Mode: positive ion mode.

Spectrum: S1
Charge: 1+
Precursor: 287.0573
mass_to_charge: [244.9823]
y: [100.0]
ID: Ion formula C15H12ClN2O2+; adduct and structure open. A better scan would help confirm this. Some main peaks are unassigned, so the spectrum may be mixed. tR 2.8 min.

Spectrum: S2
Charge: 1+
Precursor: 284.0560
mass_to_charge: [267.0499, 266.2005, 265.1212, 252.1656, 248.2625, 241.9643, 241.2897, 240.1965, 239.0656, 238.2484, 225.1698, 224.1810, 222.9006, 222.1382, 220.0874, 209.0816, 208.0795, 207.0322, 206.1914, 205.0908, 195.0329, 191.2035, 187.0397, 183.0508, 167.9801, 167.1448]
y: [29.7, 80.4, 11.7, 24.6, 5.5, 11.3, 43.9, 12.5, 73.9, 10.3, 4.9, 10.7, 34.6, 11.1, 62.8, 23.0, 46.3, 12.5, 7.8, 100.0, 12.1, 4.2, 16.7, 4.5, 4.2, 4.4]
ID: Ion formula C10H13F3NO3S+; adduct and structure open. A better scan would help confirm this. Some main peaks are unassigned, so the spectrum may be mixed. tR 3.1 min.

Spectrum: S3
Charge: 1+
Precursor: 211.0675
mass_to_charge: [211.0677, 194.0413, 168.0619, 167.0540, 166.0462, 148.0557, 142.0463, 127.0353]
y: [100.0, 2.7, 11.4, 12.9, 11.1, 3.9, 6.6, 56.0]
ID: Likely formula C10H8F2N2O ([M+H]+, ion C10H9F2N2O+). tR 2.6 min.
Assigned peaks: 127.0353 C7H5F2+ (loss of C3H4N2O); 142.0463 C7H6F2N+ (loss of C3H3NO); 166.0462 C9H6F2N+ (loss of CH3NO); 167.0540 C9H7F2N+•; 168.0619 C9H8F2N+ (loss of HNCO); 194.0413 C10H6F2NO+ (loss of NH3); 211.0677 C10H9F2N2O+ (precursor)

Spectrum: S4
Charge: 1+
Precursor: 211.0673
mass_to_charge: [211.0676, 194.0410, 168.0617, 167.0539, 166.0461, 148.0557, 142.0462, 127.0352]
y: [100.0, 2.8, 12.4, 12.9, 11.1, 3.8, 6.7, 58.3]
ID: Likely formula C10H8F2N2O ([M+H]+, ion C10H9F2N2O+). tR 2.8 min.
Assigned peaks: 127.0352 C7H5F2+ (loss of C3H4N2O); 142.0462 C7H6F2N+ (loss of C3H3NO); 148.0557 C9H7FN+ (loss of CH2FNO); 166.0461 C9H6F2N+ (loss of CH3NO); 167.0539 C9H7F2N+•; 168.0617 C9H8F2N+ (loss of HNCO); 194.0410 C10H6F2NO+ (loss of NH3); 211.0676 C10H9F2N2O+ (precursor)

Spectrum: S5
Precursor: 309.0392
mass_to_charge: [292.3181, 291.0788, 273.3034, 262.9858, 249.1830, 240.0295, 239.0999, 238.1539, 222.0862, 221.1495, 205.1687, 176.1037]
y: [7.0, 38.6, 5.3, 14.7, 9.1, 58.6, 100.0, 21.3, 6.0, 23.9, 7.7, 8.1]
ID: Ion formula probably C15H11ClN2NaO2+. Another ion of the same compound would help confirm this. Some main peaks are unassigned, so the spectrum may be mixed. tR 3.2 min.

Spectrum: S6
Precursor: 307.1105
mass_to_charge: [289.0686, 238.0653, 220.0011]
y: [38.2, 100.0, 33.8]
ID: Ion formula probably C15H19N2O3S+. tR 3.2 min.
Assigned peaks: 238.0653 C12H14O3S+•

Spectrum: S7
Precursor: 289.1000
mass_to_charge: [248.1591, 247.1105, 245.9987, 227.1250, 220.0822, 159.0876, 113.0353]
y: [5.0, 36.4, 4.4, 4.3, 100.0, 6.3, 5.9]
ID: Ion formula probably C13H11F2N6+. A better scan would help confirm this. tR 2.8 min.

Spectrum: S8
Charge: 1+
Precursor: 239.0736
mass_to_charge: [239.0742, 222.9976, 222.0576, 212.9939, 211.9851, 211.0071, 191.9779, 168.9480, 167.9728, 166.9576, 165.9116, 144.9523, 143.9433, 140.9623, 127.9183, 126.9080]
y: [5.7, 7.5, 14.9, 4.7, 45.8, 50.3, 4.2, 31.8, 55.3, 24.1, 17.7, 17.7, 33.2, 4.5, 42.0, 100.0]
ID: Ion formula C10H9F2N4O+; adduct and structure open. A better scan would help confirm this. Some main peaks are unassigned, so the spectrum may be mixed. tR 3.1 min.

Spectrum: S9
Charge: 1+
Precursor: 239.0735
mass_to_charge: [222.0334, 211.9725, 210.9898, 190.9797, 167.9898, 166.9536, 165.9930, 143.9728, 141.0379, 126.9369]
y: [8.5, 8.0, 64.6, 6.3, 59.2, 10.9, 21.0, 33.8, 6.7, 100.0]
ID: Ion formula C10H9F2N4O+; adduct and structure open. A better scan would help confirm this. Some main peaks are unassigned, so the spectrum may be mixed. tR 3.1 min.

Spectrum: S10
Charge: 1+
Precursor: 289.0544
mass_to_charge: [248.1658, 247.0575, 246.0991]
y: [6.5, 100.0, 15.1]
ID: [M+H]+ of C12H11ClF2N2O2; best candidate, uncertain: Flupyradifurone, O=C1C=C(N(Cc2ccc(Cl)nc2)CC(F)F)CO1. tR 3.1 min.
Assigned peaks: 247.0575 C11H12ClF2NO+•
Structure candidates for C12H11ClF2N2O2 [M+H]+, most likely first: 0.65 Flupyradifurone, O=C1C=C(N(Cc2ccc(Cl)nc2)CC(F)F)CO1; 0.35 not listed

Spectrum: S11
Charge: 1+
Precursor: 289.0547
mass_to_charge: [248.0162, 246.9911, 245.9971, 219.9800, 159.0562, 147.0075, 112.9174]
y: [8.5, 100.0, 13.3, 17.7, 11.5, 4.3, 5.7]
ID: Ion formula probably C12H12ClF2N2O2+. A better scan would help confirm this. Some main peaks are unassigned, so the spectrum may be mixed. tR 3.0 min.

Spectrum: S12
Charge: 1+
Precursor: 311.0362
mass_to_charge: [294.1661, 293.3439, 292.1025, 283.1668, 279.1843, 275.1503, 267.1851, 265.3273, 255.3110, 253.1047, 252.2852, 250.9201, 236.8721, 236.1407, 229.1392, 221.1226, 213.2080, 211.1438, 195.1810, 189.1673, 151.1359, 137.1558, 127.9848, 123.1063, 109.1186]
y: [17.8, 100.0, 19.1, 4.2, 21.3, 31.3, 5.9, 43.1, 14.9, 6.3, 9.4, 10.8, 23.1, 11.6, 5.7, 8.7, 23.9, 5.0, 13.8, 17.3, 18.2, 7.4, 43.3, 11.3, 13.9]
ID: Ion formula probably C12H11ClF2N2NaO2+. Another ion of the same compound would help confirm this. tR 3.2 min.

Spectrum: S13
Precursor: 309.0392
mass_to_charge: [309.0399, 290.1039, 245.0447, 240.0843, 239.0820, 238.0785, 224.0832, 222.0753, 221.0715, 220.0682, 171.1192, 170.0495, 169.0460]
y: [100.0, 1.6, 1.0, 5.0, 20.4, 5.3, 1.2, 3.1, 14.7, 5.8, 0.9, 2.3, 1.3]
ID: [M+Na]+ of C15H11ClN2O2; best candidate, uncertain: Oxazepam, O=C1Nc2ccc(Cl)cc2C(c2ccccc2)=NC1O. Another ion of the same compound would help confirm this. tR 3.2 min.
Assigned peaks: 221.0715 C14H9N2O+ (loss of CH2ClNaO); 239.0820 C14H11N2O2+ (loss of CClNa); 309.0399 C15H11ClN2NaO2+ (precursor)

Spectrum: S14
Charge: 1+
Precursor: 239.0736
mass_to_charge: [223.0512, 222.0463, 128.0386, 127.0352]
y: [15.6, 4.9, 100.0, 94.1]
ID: [M+H]+ of C10H8F2N4O, probably Rufinamide, NC(=O)c1cn(Cc2c(F)cccc2F)nn1. Class: Carboxylic acids and derivatives. tR 3.1 min.
Assigned peaks: 127.0352 C7H5F2+ from *Cc1c(F)cccc1F; 128.0386 C5H5FN2O+•; 222.0463 C10H6F2N3O+ (loss of NH3)
Structure candidates for C10H8F2N4O [M+H]+, most likely first: 0.89 Rufinamide, NC(=O)c1cn(Cc2c(F)cccc2F)nn1; 0.06 1-[(2,6-difluorophenyl)methyl]-1,2,4-triazole-3-carboxamide, NC(=O)c1ncn(Cc2c(F)cccc2F)n1; 0.03 O=C(NCc1ccc(F)c(F)c1)c1ncn[nH]1; 0.02 not listed

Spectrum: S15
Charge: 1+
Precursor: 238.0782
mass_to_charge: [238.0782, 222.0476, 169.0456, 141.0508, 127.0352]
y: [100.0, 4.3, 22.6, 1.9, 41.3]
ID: [M+H]+ of C11H9F2N3O; a weak lead is Fc1ccc(C2(Cn3cncn3)CO2)c(F)c1 or something close to it. tR 2.8 min.
Assigned peaks: 127.0352 C7H5F2+; 141.0508 C8H7F2+ (loss of C3H3N3O); 169.0456 C9H7F2O+ (loss of C2H3N3); 222.0476 C10H6F2N3O+ (loss of CH4); 238.0782 C11H10F2N3O+ (precursor)
Structure candidates for C11H9F2N3O [M+H]+, most likely first: 0.29 Fc1ccc(C2(Cn3cncn3)CO2)c(F)c1; 0.71 not listed

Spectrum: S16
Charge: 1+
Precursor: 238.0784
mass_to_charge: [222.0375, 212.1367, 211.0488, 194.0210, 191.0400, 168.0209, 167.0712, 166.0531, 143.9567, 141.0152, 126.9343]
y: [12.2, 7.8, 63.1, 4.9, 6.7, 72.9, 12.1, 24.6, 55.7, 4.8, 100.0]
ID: Ion formula C11H10F2N3O+; adduct and structure open. A better scan would help confirm this. Some main peaks are unassigned, so the spectrum may be mixed. tR 2.6 min.

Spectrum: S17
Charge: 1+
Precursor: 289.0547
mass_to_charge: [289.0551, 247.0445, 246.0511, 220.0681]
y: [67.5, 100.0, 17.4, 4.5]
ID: [M+H]+ of C12H11ClF2N2O2; best candidate, uncertain: Flupyradifurone, O=C1C=C(N(Cc2ccc(Cl)nc2)CC(F)F)CO1. A better scan would help confirm this. tR 3.0 min.
Assigned peaks: 247.0445 C10H10ClF2N2O+ (loss of C2H2O); 289.0551 C12H12ClF2N2O2+ (precursor)
Structure candidates for C12H11ClF2N2O2 [M+H]+, most likely first: 0.59 Flupyradifurone, O=C1C=C(N(Cc2ccc(Cl)nc2)CC(F)F)CO1; 0.41 not listed

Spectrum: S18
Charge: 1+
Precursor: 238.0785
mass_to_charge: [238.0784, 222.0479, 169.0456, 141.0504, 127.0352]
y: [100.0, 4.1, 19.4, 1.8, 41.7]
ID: [M+H]+ of C11H9F2N3O; a weak lead is Fc1ccc(C2(Cn3cncn3)CO2)c(F)c1 or something close to it. tR 2.9 min.
Assigned peaks: 127.0352 C7H5F2+; 141.0504 C8H7F2+ (loss of C3H3N3O); 169.0456 C9H7F2O+ (loss of C2H3N3); 222.0479 C10H6F2N3O+ (loss of CH4); 238.0784 C11H10F2N3O+ (precursor)
Structure candidates for C11H9F2N3O [M+H]+, most likely first: 0.29 Fc1ccc(C2(Cn3cncn3)CO2)c(F)c1; 0.71 not listed

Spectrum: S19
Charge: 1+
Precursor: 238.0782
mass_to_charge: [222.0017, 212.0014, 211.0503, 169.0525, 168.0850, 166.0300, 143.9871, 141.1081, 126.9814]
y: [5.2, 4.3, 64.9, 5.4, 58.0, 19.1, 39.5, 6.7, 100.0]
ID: Ion formula C11H10F2N3O+; adduct and structure open. A better scan would help confirm this. Some main peaks are unassigned, so the spectrum may be mixed. tR 2.8 min.

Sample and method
Species: Homo sapiens
MS platform: LTQ Velos ETD
Run details: material: cerebrospinal fluid; method: lipidomics LC-MS/MS positive mode; clinical group: undiagnosed disease patient or family member
Project: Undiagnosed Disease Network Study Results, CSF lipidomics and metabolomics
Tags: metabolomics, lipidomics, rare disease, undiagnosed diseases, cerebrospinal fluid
